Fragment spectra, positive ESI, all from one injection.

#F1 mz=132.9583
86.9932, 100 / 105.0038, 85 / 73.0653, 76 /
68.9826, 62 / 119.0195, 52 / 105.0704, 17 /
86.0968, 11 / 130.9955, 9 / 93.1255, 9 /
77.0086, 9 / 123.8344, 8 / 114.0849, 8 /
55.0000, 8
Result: No confident match or formula. The spectrum may be mixed. tR 7.9 min. Collision energy 35.

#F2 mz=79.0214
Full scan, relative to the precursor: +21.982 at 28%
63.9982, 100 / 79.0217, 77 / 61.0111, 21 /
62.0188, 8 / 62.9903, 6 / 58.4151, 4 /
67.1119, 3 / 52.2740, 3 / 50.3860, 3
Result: Precursor loses H2O to 61.0111. Dimethyl sulfoxide, C[S+](C)[O-]; C2H6OS, [M+H]+. No standard was run. Estimated probability 0.90. tR 7.9 min. Collision energy 35.
Possible structures for C2H6OS [M+H]+ (probability): 90% Dimethyl sulfoxide, C[S+](C)[O-]; 10% none of these

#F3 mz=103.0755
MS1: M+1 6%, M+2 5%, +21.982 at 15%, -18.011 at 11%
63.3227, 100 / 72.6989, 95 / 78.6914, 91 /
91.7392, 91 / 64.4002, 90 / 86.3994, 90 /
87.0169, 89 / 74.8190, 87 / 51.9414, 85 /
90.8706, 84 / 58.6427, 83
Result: Likely formula C5H10O2 ([M+H]+, ion C5H11O2+). Some main peaks are unassigned, so the spectrum may be mixed. tR 7.9 min. Collision energy 35.

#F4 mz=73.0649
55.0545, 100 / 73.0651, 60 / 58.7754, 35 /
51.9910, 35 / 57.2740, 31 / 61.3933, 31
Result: Precursor loses H2O to 55.0545. Ion formula C4H9O+; adduct and structure open. tR 7.9 min. Collision energy 35.

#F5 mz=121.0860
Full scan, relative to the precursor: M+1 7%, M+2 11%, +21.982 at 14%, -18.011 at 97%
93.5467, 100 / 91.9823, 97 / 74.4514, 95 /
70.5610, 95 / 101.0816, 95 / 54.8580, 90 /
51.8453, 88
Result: Ion formula probably C5H13O3+. This scan alone may not settle the call. Some main peaks are unassigned, so the spectrum may be mixed. tR 7.9 min. Collision energy 35.

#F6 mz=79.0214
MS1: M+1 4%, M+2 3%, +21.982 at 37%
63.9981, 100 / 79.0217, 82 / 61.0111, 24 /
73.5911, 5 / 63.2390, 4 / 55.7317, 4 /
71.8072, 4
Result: Precursor loses H2O to 61.0111. Dimethyl sulfoxide, C[S+](C)[O-]; C2H6OS, [M+H]+. No standard was run. Estimated probability 0.90. tR 7.9 min. Collision energy 35.
Possible structures for C2H6OS [M+H]+ (probability): 90% Dimethyl sulfoxide, C[S+](C)[O-]; 10% none of these

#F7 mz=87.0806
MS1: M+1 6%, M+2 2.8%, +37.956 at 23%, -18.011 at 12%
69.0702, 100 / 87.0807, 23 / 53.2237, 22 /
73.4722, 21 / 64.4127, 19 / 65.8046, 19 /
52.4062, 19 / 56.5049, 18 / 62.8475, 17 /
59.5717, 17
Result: Precursor loses H2O to 69.0702. Ion formula C5H11O+; adduct and structure open. This scan alone may not settle the call. Some main peaks are unassigned, so the spectrum may be mixed. tR 8.0 min. Collision energy 35.

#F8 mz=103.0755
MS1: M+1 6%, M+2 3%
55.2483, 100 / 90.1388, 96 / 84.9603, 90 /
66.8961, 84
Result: Ion formula C5H11O2+; adduct and structure open. This scan alone may not settle the call. Some main peaks are unassigned, so the spectrum may be mixed. tR 8.0 min. Collision energy 35.

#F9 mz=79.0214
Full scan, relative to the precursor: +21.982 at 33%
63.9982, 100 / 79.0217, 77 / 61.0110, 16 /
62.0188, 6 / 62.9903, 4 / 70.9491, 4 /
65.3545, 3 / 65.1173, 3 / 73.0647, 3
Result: Precursor loses H2O to 61.0110. Dimethyl sulfoxide, C[S+](C)[O-]; C2H6OS, [M+H]+. No standard was run. Estimated probability 0.91. tR 8.0 min. Collision energy 35.
Possible structures for C2H6OS [M+H]+ (probability): 91% Dimethyl sulfoxide, C[S+](C)[O-]; 9% none of these

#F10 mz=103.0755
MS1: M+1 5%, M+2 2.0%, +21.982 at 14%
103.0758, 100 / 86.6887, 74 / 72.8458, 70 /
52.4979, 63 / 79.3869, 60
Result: Ion formula C5H11O2+; adduct and structure open. This scan alone may not settle the call. Some main peaks are unassigned, so the spectrum may be mixed. tR 8.1 min. Collision energy 35.

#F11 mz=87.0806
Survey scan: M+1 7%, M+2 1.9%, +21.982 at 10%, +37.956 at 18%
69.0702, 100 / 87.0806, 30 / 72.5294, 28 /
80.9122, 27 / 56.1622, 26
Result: Precursor loses H2O to 69.0702. Likely formula C5H10O ([M+H]+, ion C5H11O+). Estimated probability 0.74. tR 8.1 min. Collision energy 35.
Possible structures for C5H10O [M+H]+ (probability): 16% Cyclopentanol, OC1CCCC1; 6% Methyl isopropyl ketone, CC(=O)C(C)C; 5% 2-methyl-3-buten-2-ol, C=CC(C)(C)O; 4% 2-methylbutanal, CCC(C)C=O; 4% Pentanal, CCCCC=O; 65% none of these

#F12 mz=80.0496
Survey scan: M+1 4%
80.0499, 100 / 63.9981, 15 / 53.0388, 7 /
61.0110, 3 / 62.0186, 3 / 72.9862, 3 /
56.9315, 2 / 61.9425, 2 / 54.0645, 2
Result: Precursor loses HCN to 53.0388. Ion formula probably C5H6N+. tR 8.1 min. Collision energy 35.

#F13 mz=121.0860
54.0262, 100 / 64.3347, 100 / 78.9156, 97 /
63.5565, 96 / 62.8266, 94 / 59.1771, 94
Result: Ion formula C5H13O3+; adduct and structure open. This scan alone may not settle the call. Some main peaks are unassigned, so the spectrum may be mixed. The spectrum may be mixed. tR 8.1 min. Collision energy 35.

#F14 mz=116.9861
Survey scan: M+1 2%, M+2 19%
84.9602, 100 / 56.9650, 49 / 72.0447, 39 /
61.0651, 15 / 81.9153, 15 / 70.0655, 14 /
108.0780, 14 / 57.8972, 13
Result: Likely inorganic or metal-containing ion. This scan alone may not settle the call. Estimated probability 0.78. tR 8.1 min. Collision energy 35.

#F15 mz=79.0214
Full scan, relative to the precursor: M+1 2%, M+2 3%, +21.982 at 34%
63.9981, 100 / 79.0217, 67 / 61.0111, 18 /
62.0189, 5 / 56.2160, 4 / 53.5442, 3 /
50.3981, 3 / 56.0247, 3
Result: Precursor loses H2O to 61.0111. Dimethyl sulfoxide, C[S+](C)[O-]; C2H6OS, [M+H]+. No standard was run. Estimated probability 0.90. tR 8.1 min. Collision energy 35.
Possible structures for C2H6OS [M+H]+ (probability): 90% Dimethyl sulfoxide, C[S+](C)[O-]; 10% none of these

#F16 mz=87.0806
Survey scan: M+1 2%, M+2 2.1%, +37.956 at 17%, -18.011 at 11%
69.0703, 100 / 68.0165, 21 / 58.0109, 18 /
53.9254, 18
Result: Precursor loses H2O to 69.0703. Likely formula C5H10O ([M+H]+, ion C5H11O+). Estimated probability 0.71. tR 8.1 min. Collision energy 35.
Possible structures for C5H10O [M+H]+ (probability): 33% Cyclopentanol, OC1CCCC1; 7% 2-methyl-3-buten-2-ol, C=CC(C)(C)O; 6% 2-Methyltetrahydrofuran, CC1CCCO1; 54% none of these

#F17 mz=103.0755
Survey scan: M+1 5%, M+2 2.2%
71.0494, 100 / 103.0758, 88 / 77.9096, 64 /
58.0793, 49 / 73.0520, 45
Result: Precursor loses CH4O to 71.0494. Likely formula C5H10O2 ([M+H]+, ion C5H11O2+). tR 8.2 min. Collision energy 35.

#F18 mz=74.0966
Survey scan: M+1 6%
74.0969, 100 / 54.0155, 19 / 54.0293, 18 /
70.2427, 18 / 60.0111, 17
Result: Ion formula probably C4H12N+. tR 8.2 min. Collision energy 35.

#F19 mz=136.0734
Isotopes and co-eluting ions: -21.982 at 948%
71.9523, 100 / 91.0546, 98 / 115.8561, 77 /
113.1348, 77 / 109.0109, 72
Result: Ion formula C6H11NNaO+; adduct and structure open. This ion alone may not settle the call. tR 8.2 min. Collision energy 35.

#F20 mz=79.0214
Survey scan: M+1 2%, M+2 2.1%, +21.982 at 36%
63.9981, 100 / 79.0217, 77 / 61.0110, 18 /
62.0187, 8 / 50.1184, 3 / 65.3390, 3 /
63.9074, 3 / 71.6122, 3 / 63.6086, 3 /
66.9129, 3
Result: Precursor loses H2O to 61.0110. Dimethyl sulfoxide, C[S+](C)[O-]; C2H6OS, [M+H]+. No standard was run. Estimated probability 0.90. tR 8.2 min. Collision energy 35.
Possible structures for C2H6OS [M+H]+ (probability): 90% Dimethyl sulfoxide, C[S+](C)[O-]; 10% none of these

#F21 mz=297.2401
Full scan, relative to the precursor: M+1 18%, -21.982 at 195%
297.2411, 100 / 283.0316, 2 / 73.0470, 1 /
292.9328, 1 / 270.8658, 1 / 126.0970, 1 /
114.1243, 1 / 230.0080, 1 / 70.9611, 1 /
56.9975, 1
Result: Likely siloxane background ion. This scan alone may not settle the call. Estimated probability 0.93. tR 8.2 min. Collision energy 35.

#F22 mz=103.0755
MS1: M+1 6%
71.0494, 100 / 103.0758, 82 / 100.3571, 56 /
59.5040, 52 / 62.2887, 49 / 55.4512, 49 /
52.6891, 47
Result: Precursor loses CH4O to 71.0494. Ion formula C5H11O2+; adduct and structure open. This scan alone may not settle the call. Some main peaks are unassigned, so the spectrum may be mixed. tR 8.2 min. Collision energy 35.

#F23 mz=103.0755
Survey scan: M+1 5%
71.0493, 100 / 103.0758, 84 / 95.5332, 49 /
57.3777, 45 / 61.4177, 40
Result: Precursor loses CH4O to 71.0493. Ion formula C5H11O2+; adduct and structure open. This scan alone may not settle the call. tR 8.3 min. Collision energy 35.

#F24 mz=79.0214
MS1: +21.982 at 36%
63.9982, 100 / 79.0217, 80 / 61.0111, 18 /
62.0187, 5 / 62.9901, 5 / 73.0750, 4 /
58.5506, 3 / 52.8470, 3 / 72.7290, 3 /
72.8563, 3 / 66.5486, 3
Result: Precursor loses H2O to 61.0111. Dimethyl sulfoxide, C[S+](C)[O-]; C2H6OS, [M+H]+. No standard was run. Estimated probability 0.90. tR 8.4 min. Collision energy 35.
Possible structures for C2H6OS [M+H]+ (probability): 90% Dimethyl sulfoxide, C[S+](C)[O-]; 10% none of these

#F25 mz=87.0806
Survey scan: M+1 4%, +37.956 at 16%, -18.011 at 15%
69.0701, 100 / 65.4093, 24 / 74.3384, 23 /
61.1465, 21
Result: Precursor loses H2O to 69.0701. Ion formula C5H11O+; adduct and structure open. This scan alone may not settle the call. Estimated probability 0.98. tR 8.4 min. Collision energy 35.
Possible structures for C5H10O [M+H]+ (probability): 13% Cyclopentanol, OC1CCCC1; 6% 2-methyl-3-buten-2-ol, C=CC(C)(C)O; 3% 2-Methyltetrahydrofuran, CC1CCCO1; 78% none of these

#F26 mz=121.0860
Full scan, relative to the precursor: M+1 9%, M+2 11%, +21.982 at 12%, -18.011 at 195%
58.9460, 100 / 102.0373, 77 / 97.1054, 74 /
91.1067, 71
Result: Ion formula probably C5H13O3+. Some main peaks are unassigned, so the spectrum may be mixed. tR 8.5 min. Collision energy 35.

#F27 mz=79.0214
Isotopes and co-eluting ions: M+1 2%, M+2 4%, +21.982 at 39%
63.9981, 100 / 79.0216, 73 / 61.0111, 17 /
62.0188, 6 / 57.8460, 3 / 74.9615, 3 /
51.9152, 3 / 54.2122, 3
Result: Precursor loses H2O to 61.0111. Dimethyl sulfoxide, C[S+](C)[O-]; C2H6OS, [M+H]+. No standard was run. Estimated probability 0.90. tR 8.5 min. Collision energy 35.
Possible structures for C2H6OS [M+H]+ (probability): 90% Dimethyl sulfoxide, C[S+](C)[O-]; 10% none of these

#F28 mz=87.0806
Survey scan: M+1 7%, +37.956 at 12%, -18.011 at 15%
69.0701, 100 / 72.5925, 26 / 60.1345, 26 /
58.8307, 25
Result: Precursor loses H2O to 69.0701. Ion formula C5H11O+; adduct and structure open. This scan alone may not settle the call. Estimated probability 0.98. tR 8.5 min. Collision energy 35.
Possible structures for C5H10O [M+H]+ (probability): 13% Cyclopentanol, OC1CCCC1; 4% 2-methyl-3-buten-2-ol, C=CC(C)(C)O; 83% none of these

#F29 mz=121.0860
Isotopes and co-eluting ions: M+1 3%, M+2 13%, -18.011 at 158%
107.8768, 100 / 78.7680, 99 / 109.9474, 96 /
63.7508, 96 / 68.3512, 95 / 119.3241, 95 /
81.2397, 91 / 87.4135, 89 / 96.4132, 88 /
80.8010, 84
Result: Ion formula C5H13O3+; adduct and structure open. This ion alone may not settle the call. Some main peaks are unassigned, so the spectrum may be mixed. tR 8.5 min. Collision energy 35.

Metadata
Source: Vibrio cholerae
Acquired on: Thermo Fusion Orbitrap
Strain: N16961 background
Material: bacterial cells
Method: rp pos
This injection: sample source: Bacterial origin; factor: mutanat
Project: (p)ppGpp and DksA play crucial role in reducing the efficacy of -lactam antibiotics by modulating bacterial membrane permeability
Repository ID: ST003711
